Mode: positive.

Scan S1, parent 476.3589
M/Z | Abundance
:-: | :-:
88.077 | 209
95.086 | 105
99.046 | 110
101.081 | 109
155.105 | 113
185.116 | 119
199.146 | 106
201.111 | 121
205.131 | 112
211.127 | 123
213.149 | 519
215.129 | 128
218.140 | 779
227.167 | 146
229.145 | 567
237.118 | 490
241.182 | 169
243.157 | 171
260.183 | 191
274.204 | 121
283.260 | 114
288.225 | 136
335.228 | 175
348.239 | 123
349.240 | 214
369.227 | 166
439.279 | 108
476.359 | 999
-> Small ions: 95.086 C7H11+, 88.077 C4H10NO+. RT = 6.0 min

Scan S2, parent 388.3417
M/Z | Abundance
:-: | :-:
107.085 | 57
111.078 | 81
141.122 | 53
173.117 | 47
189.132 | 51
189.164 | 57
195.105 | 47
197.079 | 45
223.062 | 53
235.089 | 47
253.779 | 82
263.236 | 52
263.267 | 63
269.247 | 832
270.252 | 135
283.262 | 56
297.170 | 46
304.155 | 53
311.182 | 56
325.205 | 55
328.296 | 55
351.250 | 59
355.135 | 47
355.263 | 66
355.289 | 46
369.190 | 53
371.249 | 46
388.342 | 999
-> Best ion formula, uncertain: C22H46NO4+. RT = 6.0 min.
Peak formulas, by exact mass: 388.342 = C22H46NO4+ (precursor) | 283.262 = C18H35O2+ | 269.247 = C17H33O2+ | 189.164 = C14H21+ | 173.117 = C9H17O3+ | 107.085 = C8H11+

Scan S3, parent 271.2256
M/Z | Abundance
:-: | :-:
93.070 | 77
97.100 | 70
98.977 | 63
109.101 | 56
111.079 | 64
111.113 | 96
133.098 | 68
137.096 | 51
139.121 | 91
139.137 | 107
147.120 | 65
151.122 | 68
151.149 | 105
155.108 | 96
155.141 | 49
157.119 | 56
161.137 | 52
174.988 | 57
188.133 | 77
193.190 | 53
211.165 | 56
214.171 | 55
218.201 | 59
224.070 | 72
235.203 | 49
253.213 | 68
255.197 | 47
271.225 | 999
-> Best ion formula, uncertain: C16H31O3+. This scan alone may not settle the call. RT = 6.2 min

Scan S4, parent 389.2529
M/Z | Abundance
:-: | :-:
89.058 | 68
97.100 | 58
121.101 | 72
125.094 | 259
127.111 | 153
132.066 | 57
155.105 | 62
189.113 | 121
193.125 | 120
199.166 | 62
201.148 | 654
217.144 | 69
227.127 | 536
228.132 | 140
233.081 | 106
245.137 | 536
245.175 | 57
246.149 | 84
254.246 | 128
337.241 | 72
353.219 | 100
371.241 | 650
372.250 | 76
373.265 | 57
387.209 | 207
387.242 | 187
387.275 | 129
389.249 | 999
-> Neutral losses: H2O to 371.241. Small ions: 132.066 C5H10NO3+, 121.101 C9H13+. Tentative formulas, best first: C18H38NaO7+ 0.25. RT = 5.7 min

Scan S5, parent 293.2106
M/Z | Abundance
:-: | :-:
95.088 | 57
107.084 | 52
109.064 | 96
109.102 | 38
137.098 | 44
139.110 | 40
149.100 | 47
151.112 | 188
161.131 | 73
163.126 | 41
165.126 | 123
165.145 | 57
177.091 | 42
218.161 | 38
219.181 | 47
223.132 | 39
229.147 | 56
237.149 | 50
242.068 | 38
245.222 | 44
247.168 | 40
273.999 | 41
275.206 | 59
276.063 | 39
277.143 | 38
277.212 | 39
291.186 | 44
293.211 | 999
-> The ion is C18H29O3+. RT = 5.9 min

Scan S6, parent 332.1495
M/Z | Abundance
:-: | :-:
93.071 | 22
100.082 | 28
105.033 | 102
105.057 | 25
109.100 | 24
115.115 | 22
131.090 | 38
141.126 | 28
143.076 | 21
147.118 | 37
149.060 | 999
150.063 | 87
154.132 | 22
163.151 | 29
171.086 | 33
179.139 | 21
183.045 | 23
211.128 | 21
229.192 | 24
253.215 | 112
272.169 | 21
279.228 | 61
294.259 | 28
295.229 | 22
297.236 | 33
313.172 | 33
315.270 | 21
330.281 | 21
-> The ion is C18H22NO5+. This scan alone may not settle the call. RT = 6.0 min.
Peak formulas, by exact mass: 149.060 = C9H9O2+ | 105.033 = C7H5O+

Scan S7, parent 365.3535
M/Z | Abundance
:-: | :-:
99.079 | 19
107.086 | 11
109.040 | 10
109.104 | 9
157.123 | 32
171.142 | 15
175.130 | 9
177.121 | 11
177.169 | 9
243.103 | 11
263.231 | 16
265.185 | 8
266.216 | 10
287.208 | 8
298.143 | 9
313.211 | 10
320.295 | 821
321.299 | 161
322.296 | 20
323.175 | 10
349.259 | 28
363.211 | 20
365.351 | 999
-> Tentatively N-[3-(dimethylamino)propyl]octadeca-9,12-dienamide, CCCCCC=CCC=CCCCCCCCC(=O)NCCCN(C)C or a related isomer (C23H44N2O, [M+H]+). Likely class: Fatty Acyls. This scan alone may not settle the call. RT = 5.9 min.
Peak formulas, by exact mass: 365.351 = C23H45N2O+ (precursor) | 320.295 = C21H38NO+ (C2H7N lost)
Candidates for C23H44N2O [M+H]+, with the chance of each: N-[3-(dimethylamino)propyl]octadeca-9,12-dienamide, CCCCCC=CCC=CCCCCCCCC(=O)NCCCN(C)C, p=0.61 | not listed, p=0.39

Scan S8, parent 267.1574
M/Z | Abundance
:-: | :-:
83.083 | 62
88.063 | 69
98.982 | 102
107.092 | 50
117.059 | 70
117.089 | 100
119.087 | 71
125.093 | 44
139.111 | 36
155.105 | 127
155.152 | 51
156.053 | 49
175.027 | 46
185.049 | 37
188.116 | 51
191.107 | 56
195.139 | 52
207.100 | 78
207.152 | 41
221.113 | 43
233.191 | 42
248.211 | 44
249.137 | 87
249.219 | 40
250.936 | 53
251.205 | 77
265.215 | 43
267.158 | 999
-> Best ion formula, uncertain: C15H23O4+. This scan alone may not settle the call. RT = 6.0 min

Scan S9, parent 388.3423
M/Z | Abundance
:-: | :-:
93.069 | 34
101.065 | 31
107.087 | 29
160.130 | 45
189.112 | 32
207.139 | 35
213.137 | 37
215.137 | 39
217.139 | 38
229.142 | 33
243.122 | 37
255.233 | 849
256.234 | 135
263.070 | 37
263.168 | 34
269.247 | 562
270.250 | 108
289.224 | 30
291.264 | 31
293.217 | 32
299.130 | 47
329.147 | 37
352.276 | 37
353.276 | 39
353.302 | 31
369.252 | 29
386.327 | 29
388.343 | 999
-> Best ion formula, uncertain: C22H46NO4+. This scan alone may not settle the call. RT = 6.1 min.
Peak formulas, by exact mass: 388.343 = C22H46NO4+ (precursor) | 269.247 = C17H33O2+ | 255.233 = C16H31O2+ | 93.069 = C7H9+

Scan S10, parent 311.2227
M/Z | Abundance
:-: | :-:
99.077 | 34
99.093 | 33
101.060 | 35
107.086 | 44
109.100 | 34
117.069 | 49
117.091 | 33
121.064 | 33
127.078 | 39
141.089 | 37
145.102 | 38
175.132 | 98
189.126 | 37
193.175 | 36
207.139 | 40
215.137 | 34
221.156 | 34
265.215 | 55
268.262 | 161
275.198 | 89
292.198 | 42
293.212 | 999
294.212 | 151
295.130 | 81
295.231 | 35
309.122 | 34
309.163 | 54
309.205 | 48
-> C18H31O4+; most likely C18H30O4 as [M+H]+. No structure assigned. RT = 5.9 min.
Peak formulas, by exact mass: 293.212 = C18H29O3+ (H2O lost) | 265.215 = C17H29O2+ (CH2O2 lost) | 207.139 = C13H19O2+ | 175.132 = C9H19O3+ | 117.069 = C9H9+ | 107.086 = C8H11+

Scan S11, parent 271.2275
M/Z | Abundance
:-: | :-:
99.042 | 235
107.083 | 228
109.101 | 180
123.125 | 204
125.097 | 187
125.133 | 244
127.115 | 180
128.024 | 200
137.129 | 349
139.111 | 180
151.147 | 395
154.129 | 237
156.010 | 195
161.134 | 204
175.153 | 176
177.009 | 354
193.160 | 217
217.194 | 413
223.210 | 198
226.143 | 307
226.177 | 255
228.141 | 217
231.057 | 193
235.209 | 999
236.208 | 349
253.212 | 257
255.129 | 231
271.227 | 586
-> Best ion formula, uncertain: C16H31O3+. RT = 6.1 min

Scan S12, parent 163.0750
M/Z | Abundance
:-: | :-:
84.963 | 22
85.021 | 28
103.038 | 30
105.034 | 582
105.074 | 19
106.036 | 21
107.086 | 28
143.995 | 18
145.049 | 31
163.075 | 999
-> The ion is C10H11O2+. This scan alone may not settle the call. RT = 6.1 min.
Peak formulas, by exact mass: 163.075 = C10H11O2+ (precursor) | 107.086 = C8H11+ (C2O2 lost) | 105.034 = C7H5O+ (C3H6O lost)
Candidates, with the chance of each: Allyl benzoate, C=CCOC(=O)c1ccccc1 as [M+H]+, p=0.30 | Benzoylacetone, CC(=O)CC(=O)c1ccccc1 as [M+H]+, p=0.09 | 3-hydroxypropyl benzoate, O=C(OCCCO)c1ccccc1 as [M+H-H2O]+, p=0.05 | not listed, p=0.56

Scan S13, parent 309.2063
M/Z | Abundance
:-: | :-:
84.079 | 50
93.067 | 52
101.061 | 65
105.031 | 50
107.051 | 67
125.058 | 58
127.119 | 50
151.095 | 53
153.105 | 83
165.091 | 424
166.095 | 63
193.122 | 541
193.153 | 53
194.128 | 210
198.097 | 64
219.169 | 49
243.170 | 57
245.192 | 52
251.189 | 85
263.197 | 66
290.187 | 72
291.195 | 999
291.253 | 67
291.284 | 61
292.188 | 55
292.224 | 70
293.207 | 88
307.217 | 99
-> C18H29O4+; most likely C18H28O4 as [M+H]+. No structure assigned. RT = 6.0 min.
Peak formulas, by exact mass: 291.195 = C18H27O3+ (H2O lost) | 193.122 = C12H17O2+ | 165.091 = C10H13O2+ | 151.095 = C6H15O4+ | 101.061 = C5H9O2+

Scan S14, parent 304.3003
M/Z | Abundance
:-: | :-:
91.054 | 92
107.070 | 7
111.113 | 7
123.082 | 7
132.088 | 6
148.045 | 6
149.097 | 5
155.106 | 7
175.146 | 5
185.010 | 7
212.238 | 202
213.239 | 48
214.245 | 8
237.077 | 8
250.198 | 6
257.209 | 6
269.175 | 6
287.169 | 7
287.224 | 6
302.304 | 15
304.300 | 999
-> [M]+ of C21H38N: Benzododecinium, CCCCCCCCCCCC[N+](C)(C)Cc1ccccc1, or an isomer much like it. This scan alone may not settle the call. RT = 5.9 min.
Peak formulas, by exact mass: 304.300 = C21H38N+ (precursor) | 212.238 = C14H30N+ (C7H8 lost) | 91.054 = C7H7+
Candidates for C21H38N [M]+, with the chance of each: Benzododecinium, CCCCCCCCCCCC[N+](C)(C)Cc1ccccc1, p=0.92 | not listed, p=0.08

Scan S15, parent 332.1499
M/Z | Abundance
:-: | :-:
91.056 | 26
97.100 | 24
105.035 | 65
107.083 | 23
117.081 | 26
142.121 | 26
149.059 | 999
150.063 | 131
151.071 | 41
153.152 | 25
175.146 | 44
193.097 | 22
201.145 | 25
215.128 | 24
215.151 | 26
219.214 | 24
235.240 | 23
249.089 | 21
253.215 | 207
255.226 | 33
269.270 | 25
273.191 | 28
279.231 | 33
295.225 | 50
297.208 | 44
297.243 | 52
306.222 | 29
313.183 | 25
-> Best ion formula, uncertain: C18H22NO5+. RT = 5.9 min.
Peak formulas, by exact mass: 149.059 = C9H9O2+

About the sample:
Species named by the depositors: Homo sapiens
Mass spectrometer: maXis
Preparation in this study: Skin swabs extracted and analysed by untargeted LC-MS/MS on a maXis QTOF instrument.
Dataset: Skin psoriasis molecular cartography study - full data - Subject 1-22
